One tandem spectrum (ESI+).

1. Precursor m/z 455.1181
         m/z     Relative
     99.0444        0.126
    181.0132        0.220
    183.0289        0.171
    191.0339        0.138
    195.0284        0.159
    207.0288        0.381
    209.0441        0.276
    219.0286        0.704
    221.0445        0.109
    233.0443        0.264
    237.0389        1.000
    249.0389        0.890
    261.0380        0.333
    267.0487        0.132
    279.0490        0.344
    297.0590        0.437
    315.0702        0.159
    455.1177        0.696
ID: Tentative composition C20H23O12+. Estimated probability 0.58. RT = 4.5 min.
Assigned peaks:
- 99.0444 C5H7O2+
- 181.0132 C8H5O5+
- 183.0289 C8H7O5+
- 191.0339 C10H7O4+
- 195.0284 C9H7O5+
- 207.0288 C10H7O5+
- 209.0441 C10H9O5+
- 219.0286 C11H7O5+
- 221.0445 C11H9O5+
- 233.0443 C12H9O5+
- 237.0389 C11H9O6+
- 249.0389 C12H9O6+
- 279.0490 C13H11O7+
- 315.0702 C13H15O9+
- 455.1177 C20H23O12+ (precursor)

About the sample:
Species: Ardisia crenata
Mass spectrometer: Orbitrap Fusion
Setting: botanical garden, adult live plants
Material: stem
Project: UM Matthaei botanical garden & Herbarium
